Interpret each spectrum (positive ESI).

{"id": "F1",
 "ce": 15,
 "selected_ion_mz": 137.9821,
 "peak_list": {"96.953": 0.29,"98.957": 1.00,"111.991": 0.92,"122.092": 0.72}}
Reads as inorganic or metal-containing ion. A better scan would help confirm this. Estimated probability 0.78. RT = 0.2 min

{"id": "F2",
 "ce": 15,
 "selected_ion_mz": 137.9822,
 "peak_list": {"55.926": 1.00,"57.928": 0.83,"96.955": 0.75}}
Reads as inorganic or metal-containing ion. A better scan would help confirm this. Estimated probability 0.78. RT = 0.4 min

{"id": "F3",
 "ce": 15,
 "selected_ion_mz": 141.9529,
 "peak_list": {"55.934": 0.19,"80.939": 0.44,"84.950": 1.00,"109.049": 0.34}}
Reads as inorganic or metal-containing ion. A better scan would help confirm this. Estimated probability 0.78. RT = 0.7 min

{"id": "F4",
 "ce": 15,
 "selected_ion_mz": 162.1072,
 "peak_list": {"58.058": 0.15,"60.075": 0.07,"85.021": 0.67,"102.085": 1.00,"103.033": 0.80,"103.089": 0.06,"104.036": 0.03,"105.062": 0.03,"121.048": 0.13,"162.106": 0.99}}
Mass differences fit C3H9N to 103.033, C2H4O2 to 102.085. No formula scored well. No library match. RT = 1.2 min

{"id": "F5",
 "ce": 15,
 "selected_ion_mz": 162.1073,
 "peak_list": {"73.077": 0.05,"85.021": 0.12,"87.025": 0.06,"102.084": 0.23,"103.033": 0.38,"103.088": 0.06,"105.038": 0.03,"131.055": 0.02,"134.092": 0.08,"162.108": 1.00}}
Mass differences fit C3H9N to 103.033. No formula scored well. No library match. RT = 1.4 min

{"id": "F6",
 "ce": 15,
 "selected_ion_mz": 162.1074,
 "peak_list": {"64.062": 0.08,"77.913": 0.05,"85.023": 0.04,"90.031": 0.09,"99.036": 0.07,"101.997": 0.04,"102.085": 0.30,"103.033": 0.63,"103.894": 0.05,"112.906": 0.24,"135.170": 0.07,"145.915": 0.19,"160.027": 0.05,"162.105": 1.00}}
Mass differences fit C3H9N to 103.033, C2H4O2 to 102.085. No formula scored well. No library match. RT = 1.4 min

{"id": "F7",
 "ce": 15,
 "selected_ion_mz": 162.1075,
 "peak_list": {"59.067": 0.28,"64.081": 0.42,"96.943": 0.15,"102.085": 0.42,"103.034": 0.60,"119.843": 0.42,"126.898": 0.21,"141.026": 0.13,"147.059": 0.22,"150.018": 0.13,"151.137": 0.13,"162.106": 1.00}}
Mass differences fit C3H9N to 103.034, C2H4O2 to 102.085. No formula scored well. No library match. RT = 1.4 min

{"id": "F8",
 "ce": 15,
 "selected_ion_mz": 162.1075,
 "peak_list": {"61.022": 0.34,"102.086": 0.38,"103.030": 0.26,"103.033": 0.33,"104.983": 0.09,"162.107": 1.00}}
Mass differences fit C3H9N to 103.033, C2H4O2 to 102.086. No formula scored well. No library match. RT = 1.4 min

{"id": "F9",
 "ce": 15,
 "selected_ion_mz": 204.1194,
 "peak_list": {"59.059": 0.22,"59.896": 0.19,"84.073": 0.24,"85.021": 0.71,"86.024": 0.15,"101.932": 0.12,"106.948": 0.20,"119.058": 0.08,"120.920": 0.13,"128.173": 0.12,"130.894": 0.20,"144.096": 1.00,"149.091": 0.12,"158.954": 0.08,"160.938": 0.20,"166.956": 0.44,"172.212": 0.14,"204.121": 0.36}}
Mass differences fit C2H4O2 to 144.096. No formula scored well. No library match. RT = 1.8 min

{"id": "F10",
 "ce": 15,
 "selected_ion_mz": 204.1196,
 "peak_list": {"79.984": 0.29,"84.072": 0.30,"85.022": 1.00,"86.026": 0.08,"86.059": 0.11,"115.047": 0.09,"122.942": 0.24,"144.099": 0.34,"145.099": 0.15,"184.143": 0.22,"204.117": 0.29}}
Mass differences fit C2H4O2 to 144.099. No formula scored well. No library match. RT = 2.0 min

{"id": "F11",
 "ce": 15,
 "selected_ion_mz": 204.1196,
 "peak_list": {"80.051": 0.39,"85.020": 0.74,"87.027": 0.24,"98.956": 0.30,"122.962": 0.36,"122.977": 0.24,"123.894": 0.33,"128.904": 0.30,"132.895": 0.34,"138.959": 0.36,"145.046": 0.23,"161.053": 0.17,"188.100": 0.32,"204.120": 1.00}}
Mass differences fit C3H9N to 145.046. No formula scored well. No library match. RT = 2.1 min

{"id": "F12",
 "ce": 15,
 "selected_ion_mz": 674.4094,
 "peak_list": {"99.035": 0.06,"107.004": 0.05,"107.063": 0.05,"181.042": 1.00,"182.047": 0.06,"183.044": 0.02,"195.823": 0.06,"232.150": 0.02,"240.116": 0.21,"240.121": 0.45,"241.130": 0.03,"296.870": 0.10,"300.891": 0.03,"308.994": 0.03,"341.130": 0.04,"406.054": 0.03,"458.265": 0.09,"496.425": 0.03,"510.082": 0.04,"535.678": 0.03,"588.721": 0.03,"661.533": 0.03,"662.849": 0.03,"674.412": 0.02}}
Tentative formulas, best first: C38H61NO7P+, score 0.30. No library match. RT = 2.8 min

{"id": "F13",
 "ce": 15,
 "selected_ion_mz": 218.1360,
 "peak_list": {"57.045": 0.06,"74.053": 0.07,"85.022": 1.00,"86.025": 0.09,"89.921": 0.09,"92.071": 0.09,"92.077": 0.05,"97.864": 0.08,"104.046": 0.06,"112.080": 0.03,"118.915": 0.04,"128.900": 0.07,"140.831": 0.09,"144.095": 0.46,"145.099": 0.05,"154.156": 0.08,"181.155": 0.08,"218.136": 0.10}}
No formula scored well. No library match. RT = 3.0 min

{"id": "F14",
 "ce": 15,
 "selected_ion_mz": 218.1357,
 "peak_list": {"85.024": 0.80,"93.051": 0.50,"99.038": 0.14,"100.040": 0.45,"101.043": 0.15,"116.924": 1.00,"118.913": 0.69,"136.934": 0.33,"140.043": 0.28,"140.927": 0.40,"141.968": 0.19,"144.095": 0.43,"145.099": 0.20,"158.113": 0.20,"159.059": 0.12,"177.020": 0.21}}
Mass differences fit C2H4O2 to 158.113. No formula scored well. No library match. RT = 3.2 min

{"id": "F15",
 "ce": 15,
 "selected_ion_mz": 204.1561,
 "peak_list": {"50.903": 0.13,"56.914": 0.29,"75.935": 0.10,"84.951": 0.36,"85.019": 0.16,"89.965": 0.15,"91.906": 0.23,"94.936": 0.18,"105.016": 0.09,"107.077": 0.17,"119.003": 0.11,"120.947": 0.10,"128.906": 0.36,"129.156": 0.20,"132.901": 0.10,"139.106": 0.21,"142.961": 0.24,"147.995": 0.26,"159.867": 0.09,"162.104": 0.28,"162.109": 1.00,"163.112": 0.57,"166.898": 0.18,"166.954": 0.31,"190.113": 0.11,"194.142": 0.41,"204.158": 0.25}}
Mass differences fit C3H6 to 162.109. No formula scored well. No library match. RT = 4.7 min

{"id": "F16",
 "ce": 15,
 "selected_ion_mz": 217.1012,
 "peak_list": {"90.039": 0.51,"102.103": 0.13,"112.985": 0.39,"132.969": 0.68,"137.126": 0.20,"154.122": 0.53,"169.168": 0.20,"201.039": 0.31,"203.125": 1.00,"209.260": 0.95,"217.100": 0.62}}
No formula scored well. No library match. RT = 5.0 min

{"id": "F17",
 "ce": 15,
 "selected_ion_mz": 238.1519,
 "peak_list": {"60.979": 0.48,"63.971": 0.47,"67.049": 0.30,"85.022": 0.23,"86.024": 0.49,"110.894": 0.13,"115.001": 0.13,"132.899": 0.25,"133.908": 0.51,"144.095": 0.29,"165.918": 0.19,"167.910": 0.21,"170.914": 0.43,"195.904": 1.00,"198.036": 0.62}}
No formula scored well. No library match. RT = 6.0 min

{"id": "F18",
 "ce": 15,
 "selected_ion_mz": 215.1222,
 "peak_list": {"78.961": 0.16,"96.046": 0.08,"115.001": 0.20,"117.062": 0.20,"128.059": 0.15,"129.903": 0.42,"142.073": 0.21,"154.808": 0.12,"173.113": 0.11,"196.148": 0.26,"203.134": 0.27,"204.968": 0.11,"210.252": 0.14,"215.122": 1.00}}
No formula scored well. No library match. RT = 6.5 min

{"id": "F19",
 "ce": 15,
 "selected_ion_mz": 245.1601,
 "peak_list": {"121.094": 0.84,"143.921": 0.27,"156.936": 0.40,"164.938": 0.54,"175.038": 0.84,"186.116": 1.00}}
Reads as multiply charged ion. Another ion of the same compound would help confirm this. Estimated probability 0.90. RT = 6.6 min

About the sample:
MS platform: Waters SYNAPT G2-S
